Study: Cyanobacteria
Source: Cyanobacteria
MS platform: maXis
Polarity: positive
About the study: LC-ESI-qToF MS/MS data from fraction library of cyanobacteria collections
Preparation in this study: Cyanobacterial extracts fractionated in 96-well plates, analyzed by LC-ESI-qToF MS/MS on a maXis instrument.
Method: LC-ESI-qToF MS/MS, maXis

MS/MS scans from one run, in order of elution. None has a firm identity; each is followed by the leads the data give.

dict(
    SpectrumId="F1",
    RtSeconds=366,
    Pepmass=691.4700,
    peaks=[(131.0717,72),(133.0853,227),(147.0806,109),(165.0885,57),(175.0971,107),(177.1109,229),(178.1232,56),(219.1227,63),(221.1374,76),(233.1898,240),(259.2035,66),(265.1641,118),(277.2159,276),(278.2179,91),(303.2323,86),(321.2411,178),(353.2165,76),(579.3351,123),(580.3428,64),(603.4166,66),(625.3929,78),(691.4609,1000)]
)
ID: Tentatively Octoxynol-11, CC(C)(C)CC(C)(C)c1ccc(OCCOCCOCCOCCOCCOCCOCCOCCOCCOCCOCCO)cc1 or a related isomer (C36H66O12, [M+H]+). Confidence 0.51.
Peak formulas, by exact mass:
  691.4609 = C36H67O12+ (precursor)
  625.3929 = C34H57O10+ (loss of C2H10O2)
  603.4166 = C32H59O10+ (loss of C4H8O2)
  579.3351 = C28H51O12+
  353.2165 = C16H33O8+
  321.2411 = C20H33O3+
  303.2323 = C20H31O2+
  277.2159 = C18H29O2+
  265.1641 = C12H25O6+
  259.2035 = C18H27O+
  233.1898 = C16H25O+
  221.1374 = C10H21O5+
  219.1227 = C10H19O5+
  177.1109 = C8H17O4+
  175.0971 = C8H15O4+
  147.0806 = C10H11O+
  133.0853 = C6H13O3+
  131.0717 = C6H11O3+
Chance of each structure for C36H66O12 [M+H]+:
  Octoxynol-11, CC(C)(C)CC(C)(C)c1ccc(OCCOCCOCCOCCOCCOCCOCCOCCOCCOCCOCCO)cc1 (0.17)
  CCCCCCCCc1ccc(OCCOCCOCCOCCOCCOCCOCCOCCOCCOCCOCCO)cc1 (0.11)
  something else (0.72)

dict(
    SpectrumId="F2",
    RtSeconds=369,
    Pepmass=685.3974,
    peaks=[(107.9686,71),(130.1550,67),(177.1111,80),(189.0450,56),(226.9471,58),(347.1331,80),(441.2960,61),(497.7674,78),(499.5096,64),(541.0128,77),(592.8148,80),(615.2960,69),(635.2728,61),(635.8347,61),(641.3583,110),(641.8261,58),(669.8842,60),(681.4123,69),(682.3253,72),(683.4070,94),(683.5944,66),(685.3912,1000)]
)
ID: Ion formula probably C34H62KO11+. Another ion of the same compound would help confirm this.

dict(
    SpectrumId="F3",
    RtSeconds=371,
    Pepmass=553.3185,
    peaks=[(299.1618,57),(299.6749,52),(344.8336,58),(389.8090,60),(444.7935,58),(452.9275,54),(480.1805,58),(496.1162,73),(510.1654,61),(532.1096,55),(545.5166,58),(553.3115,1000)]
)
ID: Ion formula probably C28H50KO8+. Another ion of the same compound would help confirm this.

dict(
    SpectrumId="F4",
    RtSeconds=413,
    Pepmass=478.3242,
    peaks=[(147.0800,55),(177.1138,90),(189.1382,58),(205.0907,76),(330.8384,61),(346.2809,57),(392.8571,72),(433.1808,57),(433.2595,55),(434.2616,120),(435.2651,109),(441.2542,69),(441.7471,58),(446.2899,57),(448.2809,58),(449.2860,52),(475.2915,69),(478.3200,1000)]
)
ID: [M+H]+ of C33H39N3; best candidate, uncertain: CCN=C1C=CC(=C(c2ccc(N(CC)CC)cc2)c2ccc(N(CC)CC)cc2)c2ccccc21.
